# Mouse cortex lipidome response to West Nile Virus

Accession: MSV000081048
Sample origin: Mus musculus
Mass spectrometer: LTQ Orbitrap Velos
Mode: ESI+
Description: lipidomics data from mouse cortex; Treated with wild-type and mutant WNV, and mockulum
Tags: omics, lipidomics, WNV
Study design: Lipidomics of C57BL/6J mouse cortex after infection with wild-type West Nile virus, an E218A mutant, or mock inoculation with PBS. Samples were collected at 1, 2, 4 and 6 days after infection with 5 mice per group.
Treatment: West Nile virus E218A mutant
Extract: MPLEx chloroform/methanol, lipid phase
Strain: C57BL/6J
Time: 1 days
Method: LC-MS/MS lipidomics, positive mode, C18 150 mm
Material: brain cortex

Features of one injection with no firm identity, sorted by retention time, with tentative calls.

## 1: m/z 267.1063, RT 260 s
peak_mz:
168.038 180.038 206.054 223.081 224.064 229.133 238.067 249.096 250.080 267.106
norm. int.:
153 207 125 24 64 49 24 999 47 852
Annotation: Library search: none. Candidate ion formulas, none certain: C9H16N4NaO4+ (score 0.08, explains 80%). Precursor loses H2O to 249.096.

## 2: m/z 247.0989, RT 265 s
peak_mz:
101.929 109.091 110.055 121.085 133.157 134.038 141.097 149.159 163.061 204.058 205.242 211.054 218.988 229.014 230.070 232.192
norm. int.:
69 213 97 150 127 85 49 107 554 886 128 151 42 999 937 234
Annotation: Ion formula probably C14H16ClN2+. Another ion of the same compound would help confirm this.

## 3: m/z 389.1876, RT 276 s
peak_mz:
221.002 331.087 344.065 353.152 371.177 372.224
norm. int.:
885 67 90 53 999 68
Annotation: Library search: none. Candidate ion formulas, none certain: C21H29N2O3S+ (score 0.51, explains 65%). The first would be C21H28N2O3S as [M+H]+. Assuming C21H29N2O3S+: fragments: 371.177 C21H27N2O2S+, 221.002 C9H5N2O3S+. Precursor loses H2O to 371.177.

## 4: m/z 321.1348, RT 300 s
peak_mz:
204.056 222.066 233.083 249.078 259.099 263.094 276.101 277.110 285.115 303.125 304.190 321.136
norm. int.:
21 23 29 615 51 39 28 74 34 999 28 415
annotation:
- - - [C13H14ClN2O+ (C4H8O lost)] [C15H16ClN2+ (C2H6O2 lost)] - - [C15H18ClN2O+ (C2H4O lost)] - [C17H20ClN2O+ (H2O lost)] - [C17H22ClN2O2+ precursor]
Annotation: Ion formula probably C17H22ClN2O2+.

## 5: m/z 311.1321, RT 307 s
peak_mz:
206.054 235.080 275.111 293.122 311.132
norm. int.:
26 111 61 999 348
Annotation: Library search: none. Candidate ion formulas, none certain: C11H20N4NaO5+ (score 0.17, explains 87%). Precursor loses H2O to 293.122.

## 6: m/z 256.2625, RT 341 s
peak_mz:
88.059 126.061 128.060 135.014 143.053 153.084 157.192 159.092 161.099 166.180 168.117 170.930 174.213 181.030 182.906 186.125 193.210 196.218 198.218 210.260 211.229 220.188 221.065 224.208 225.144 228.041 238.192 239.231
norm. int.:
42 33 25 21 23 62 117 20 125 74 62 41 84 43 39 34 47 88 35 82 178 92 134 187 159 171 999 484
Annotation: Ion formula probably C16H34NO+. Much of the strong signal is not assigned to this ion.

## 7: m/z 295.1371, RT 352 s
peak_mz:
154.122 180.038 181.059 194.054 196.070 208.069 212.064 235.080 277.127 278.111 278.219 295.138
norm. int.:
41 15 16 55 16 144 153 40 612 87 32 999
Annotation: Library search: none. Candidate ion formulas, none certain: C11H20N4NaO4+ (score 0.28, explains 78%). Precursor loses NH3 to 278.111, H2O to 277.127.

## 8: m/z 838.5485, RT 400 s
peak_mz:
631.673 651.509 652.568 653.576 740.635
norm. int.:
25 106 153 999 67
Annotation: Ion formula probably C46H79NO10P+. The selected precursor is its M+2 isotope peak.

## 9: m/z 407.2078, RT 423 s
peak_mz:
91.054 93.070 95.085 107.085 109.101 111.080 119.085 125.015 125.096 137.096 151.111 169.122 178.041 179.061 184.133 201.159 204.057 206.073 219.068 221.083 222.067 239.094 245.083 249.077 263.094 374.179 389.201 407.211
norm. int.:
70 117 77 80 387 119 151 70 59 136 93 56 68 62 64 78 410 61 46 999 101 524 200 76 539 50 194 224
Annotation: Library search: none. Candidate ion formulas, none certain: C23H27N4O3+ (score 0.19, explains 92%); C21H32N2O4P+ (score 0.14, explains 95%). Fragments with one fitting formula: 119.085 C9H11+, 111.080 C7H11O+, 109.101 C8H13+, 107.085 C8H11+, 95.085 C7H11+, 93.070 C7H9+, 91.054 C7H7+.

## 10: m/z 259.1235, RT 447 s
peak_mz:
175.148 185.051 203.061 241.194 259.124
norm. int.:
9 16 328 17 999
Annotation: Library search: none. Candidate ion formulas, none certain: C17H20Cl+ (score 0.85, explains 71%). Precursor loses C4H8 to 203.061.

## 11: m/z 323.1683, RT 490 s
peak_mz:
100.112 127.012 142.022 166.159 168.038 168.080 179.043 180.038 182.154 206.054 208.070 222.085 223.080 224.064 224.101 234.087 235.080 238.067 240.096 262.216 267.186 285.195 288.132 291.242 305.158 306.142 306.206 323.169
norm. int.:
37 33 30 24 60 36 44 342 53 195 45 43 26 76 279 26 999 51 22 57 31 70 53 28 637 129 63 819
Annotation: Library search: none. Candidate ion formulas, none certain: C13H24N4NaO4+ (score 0.38, explains 86%). Precursor loses NH3 to 306.142, H2O to 305.158.

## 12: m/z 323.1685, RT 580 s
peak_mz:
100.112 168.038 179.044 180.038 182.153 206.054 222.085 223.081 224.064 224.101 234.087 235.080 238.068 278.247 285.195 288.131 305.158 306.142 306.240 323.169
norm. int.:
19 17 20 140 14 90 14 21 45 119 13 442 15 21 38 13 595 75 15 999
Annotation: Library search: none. Candidate ion formulas, none certain: C13H24N4NaO4+ (score 0.13, explains 84%). Precursor loses NH3 to 306.142, H2O to 305.158.

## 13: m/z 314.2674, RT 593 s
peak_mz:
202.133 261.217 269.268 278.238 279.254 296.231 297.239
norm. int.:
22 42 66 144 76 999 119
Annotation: Ion formula probably C18H36NO3+. Another ion of the same compound would help confirm this. Much of the strong signal is not assigned to this ion.

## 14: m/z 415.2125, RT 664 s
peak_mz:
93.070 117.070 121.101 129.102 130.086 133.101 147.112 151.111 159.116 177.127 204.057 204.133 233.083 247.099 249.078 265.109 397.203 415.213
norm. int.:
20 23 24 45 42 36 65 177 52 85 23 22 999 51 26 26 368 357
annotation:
- - - [C6H13N2O+] [C6H12NO2+] - [C6H15N2O2+] [C10H15O+] [C12H15+] [C12H17O+] - - [C13H14ClN2+] [C14H16ClN2+] - - [C24H30ClN2O+ (H2O lost)] [C24H32ClN2O2+ precursor]
Annotation: Ion formula probably C24H32ClN2O2+.

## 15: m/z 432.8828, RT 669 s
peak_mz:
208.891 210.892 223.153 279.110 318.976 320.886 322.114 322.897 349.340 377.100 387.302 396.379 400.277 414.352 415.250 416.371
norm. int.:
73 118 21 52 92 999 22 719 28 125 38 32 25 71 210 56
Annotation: Likely inorganic or metal-containing ion. This scan alone may not settle the call.
